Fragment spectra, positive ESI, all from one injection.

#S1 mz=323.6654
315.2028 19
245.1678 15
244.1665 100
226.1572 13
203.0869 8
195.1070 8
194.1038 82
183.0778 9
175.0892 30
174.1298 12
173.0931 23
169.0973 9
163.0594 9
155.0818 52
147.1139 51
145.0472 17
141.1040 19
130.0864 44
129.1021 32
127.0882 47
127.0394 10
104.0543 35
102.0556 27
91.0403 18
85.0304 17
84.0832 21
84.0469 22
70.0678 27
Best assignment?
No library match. No formula scored well. Small ions: 102.0556 C4H8NO2+. RT = 29 s

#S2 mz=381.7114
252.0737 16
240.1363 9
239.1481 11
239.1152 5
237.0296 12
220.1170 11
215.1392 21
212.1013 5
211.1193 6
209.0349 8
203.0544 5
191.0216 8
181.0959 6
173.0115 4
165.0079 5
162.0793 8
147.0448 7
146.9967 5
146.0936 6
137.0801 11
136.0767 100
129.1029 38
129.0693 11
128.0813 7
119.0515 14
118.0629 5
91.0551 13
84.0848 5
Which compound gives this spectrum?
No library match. No formula scored well. Small ions: 136.0767 C8H10NO+, 129.1029 C6H13N2O+, 91.0551 C7H7+. Often a marker: 136.0767 (tyrosine immonium); isomers are possible. RT = 34 s

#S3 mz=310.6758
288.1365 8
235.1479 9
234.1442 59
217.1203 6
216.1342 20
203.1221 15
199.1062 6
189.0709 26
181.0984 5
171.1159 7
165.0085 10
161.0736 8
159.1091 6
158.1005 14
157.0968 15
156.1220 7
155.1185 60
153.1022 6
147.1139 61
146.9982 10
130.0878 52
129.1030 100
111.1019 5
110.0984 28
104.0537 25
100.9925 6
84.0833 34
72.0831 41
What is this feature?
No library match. No formula scored well. RT = 57 s

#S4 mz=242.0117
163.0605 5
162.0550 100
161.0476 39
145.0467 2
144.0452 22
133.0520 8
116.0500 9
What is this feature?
Ion formula probably C9H8NO5S+. This spectrum alone may not be enough to confirm it. RT = 102 s.
Peak formulas, by exact mass: m/z 116.0500 C8H6N+; m/z 144.0452 C9H6NO+; m/z 161.0476 C9H7NO2+•; m/z 162.0550 C9H8NO2+

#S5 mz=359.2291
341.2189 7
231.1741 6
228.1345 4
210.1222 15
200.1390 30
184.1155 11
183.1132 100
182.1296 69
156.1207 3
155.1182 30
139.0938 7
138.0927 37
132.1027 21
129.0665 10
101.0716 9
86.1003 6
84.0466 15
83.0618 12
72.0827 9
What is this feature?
[M+H]+ of C16H30N4O5; a weak lead is Gln-Val-Leu, CC(C)CC(NC(=O)C(NC(=O)C(N)CCC(N)=O)C(C)C)C(=O)O or something close to it. Likely class: Carboxylic acids and derivatives. RT = 134 s.
Structure candidates for C16H30N4O5 [M+H]+, most likely first: Gln-Val-Leu, CC(C)CC(NC(=O)C(NC(=O)C(N)CCC(N)=O)C(C)C)C(=O)O, p=0.37; Gln-Val-Ile, CCC(C)C(NC(=O)C(NC(=O)C(N)CCC(N)=O)C(C)C)C(=O)O, p=0.11; something else, p=0.52
Peak formulas, by exact mass: m/z 83.0618 C4H7N2+; m/z 101.0716 C4H9N2O+; m/z 129.0665 C5H9N2O2+; m/z 132.1027 C6H14NO2+; m/z 138.0927 C8H12NO+; m/z 155.1182 C8H15N2O+; m/z 182.1296 C9H16N3O+; m/z 183.1132 C9H15N2O2+; m/z 341.2189 C16H29N4O4+

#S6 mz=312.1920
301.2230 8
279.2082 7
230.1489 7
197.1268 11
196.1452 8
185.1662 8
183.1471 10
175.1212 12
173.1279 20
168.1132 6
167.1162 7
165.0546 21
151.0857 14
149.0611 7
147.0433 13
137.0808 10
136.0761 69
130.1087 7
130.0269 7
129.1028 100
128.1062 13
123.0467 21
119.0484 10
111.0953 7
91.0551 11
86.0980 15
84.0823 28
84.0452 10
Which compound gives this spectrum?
Ion formula probably C15H26N3O4+. Likely class: Carboxylic acids and derivatives. RT = 178 s.
Structure candidates for C15H22N2O4 [M+NH4]+, most likely first: 2-(6-aminohexanoylamino)-3-(4-hydroxyphenyl)propanoic acid, NCCCCCC(=O)NC(Cc1ccc(O)cc1)C(=O)O, p=0.08; Ile-Tyr, CCC(C)C(N)C(=O)NC(Cc1ccc(O)cc1)C(=O)O, p=0.04; H-Leu-Tyr-OH, CC(C)CC(N)C(=O)NC(Cc1ccc(O)cc1)C(=O)O, p=0.04; something else, p=0.84
Peak formulas, by exact mass: m/z 84.0452 C4H6NO+; m/z 91.0551 C7H7+; m/z 119.0484 C6H5N3+•; m/z 129.1028 C6H13N2O+; m/z 136.0761 C8H10NO+; m/z 147.0433 C7H5N3O+•; m/z 149.0611 C9H9O2+; m/z 165.0546 C7H7N3O2+•; m/z 168.1132 C8H14N3O+; m/z 185.1662 C10H21N2O+; m/z 196.1452 C10H18N3O+

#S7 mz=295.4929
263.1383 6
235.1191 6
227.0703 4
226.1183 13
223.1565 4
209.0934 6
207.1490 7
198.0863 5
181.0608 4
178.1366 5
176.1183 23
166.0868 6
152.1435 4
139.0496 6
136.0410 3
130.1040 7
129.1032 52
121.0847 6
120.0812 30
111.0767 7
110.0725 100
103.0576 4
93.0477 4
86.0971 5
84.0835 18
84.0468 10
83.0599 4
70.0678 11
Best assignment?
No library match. No formula scored well. Small ions: 86.0971 C5H12N+. RT = 193 s

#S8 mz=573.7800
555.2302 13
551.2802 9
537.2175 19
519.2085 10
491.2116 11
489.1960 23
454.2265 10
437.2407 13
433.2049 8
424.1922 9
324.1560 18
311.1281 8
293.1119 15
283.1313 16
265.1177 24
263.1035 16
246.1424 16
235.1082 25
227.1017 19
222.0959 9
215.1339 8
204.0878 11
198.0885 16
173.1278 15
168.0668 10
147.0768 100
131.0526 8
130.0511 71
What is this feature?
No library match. No formula scored well. Small ions: 168.0668 C8H10NO3+, 147.0768 C5H11N2O3+, 130.0511 C5H8NO3+. RT = 201 s

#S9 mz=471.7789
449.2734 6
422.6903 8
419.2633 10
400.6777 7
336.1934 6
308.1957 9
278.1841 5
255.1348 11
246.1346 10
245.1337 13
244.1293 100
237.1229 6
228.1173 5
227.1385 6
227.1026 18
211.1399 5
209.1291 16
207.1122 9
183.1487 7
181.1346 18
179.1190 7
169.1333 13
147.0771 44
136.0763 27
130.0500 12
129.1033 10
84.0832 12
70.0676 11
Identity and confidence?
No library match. No formula scored well. Small ions: 147.0771 C5H11N2O3+, 130.0500 C5H8NO3+, 129.1033 C6H13N2O+. RT = 202 s

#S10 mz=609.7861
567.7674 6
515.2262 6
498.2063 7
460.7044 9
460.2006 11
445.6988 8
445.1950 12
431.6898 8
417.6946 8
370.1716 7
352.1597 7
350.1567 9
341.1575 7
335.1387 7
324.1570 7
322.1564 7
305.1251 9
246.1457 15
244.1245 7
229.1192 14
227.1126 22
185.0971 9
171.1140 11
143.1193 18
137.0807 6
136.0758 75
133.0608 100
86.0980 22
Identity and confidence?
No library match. No formula scored well. Small ions: 171.1140 C8H15N2O2+, 143.1193 C7H15N2O+. RT = 204 s

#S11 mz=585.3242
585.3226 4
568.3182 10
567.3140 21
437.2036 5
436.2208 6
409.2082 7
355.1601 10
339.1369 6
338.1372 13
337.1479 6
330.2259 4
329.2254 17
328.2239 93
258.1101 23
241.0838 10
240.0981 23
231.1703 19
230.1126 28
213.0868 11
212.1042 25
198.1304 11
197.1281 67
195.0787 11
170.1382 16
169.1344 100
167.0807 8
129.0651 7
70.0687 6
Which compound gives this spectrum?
[M+H]+ of C26H44N6O9; a weak lead is CC(C)CC(NC(=O)C(NC(=O)C1CCCN1C(=O)C(CCC(=O)O)NC(=O)C(N)CCC(N)=O)C(C)C)C(=O)O or something close to it. Likely class: Carboxylic acids and derivatives. RT = 207 s.
Structure candidates for C26H44N6O9 [M+H]+, most likely first: CC(C)CC(NC(=O)C(NC(=O)C1CCCN1C(=O)C(CCC(=O)O)NC(=O)C(N)CCC(N)=O)C(C)C)C(=O)O, p=0.34; something else, p=0.66
Peak formulas, by exact mass: m/z 169.1344 C9H17N2O+; m/z 197.1281 C8H15N5O+•; m/z 212.1042 C9H14N3O3+; m/z 213.0868 C7H11N5O3+•; m/z 230.1126 C7H14N6O3+•; m/z 258.1101 C10H16N3O5+; m/z 337.1479 C10H21N6O7+; m/z 338.1372 C15H20N3O6+; m/z 355.1601 C10H23N6O8+; m/z 436.2208 C20H30N5O6+; m/z 585.3226 precursor

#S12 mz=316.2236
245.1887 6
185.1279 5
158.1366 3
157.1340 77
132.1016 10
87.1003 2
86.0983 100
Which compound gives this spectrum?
Ion formula probably C15H30N3O4+. This scan alone may not settle the call. Much of the strong signal is not assigned to this ion. RT = 210 s

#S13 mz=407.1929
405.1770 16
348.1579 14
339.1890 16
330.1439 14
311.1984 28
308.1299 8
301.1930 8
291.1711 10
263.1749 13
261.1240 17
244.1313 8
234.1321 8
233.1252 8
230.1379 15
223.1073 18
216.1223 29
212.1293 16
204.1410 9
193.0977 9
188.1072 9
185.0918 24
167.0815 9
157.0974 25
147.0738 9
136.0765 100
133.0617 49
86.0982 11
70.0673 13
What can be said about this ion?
Ion formula probably C19H27N4O6+. RT = 214 s.
Peak formulas, by exact mass: m/z 133.0617 C4H9N2O3+; m/z 136.0765 C8H10NO+; m/z 157.0974 C7H13N2O2+; m/z 167.0815 C8H11N2O2+; m/z 188.1072 C12H14NO+; m/z 193.0977 C10H13N2O2+; m/z 212.1293 C11H18NO3+; m/z 233.1252 C8H17N4O4+; m/z 244.1313 C10H18N3O4+; m/z 261.1240 C14H17N2O3+; m/z 291.1711 C16H23N2O3+; m/z 301.1930 C18H25N2O2+; m/z 311.1984 C16H27N2O4+; m/z 348.1579 C17H22N3O5+

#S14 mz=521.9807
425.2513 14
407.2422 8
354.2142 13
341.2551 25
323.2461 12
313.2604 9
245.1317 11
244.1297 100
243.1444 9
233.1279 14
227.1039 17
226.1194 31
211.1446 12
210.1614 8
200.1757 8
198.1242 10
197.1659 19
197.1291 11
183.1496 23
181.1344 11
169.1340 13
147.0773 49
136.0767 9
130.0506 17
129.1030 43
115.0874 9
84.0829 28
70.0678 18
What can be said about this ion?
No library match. No formula scored well. Small ions: 147.0773 C5H11N2O3+, 136.0767 C8H10NO+, 130.0506 C5H8NO3+, 129.1030 C6H13N2O+, 115.0874 C5H11N2O+. RT = 216 s

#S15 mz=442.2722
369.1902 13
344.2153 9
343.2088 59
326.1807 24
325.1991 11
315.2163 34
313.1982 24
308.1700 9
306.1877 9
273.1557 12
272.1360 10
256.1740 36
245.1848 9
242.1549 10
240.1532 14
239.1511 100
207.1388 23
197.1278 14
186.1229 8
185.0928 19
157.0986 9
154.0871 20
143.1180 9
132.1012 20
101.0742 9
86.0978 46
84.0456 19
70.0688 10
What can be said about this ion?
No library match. No formula scored well. Small ions: 154.0871 C8H12NO2+, 84.0456 C4H6NO+. Often a marker: 84.0456 (glutamate or glutamine fragment); isomers are possible. RT = 222 s

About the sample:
Species: Bos taurus (cow) with fermenting bacteria
Mass spectrometer: maXis
Preparation in this study: Ethanol-water extraction (FoodOmics protocol); C18 reverse-phase UHPLC, Bruker maXis Impact HD, ESI positive, MS and MS/MS; sulfadimethoxine internal standard.
Extract: ethanol-water (19:1)
Method: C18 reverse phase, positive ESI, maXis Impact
Brand: Kroger
Material: yogurt
Project: Sytem wide MS class 2018 Food group 4 milk yogurt
Repository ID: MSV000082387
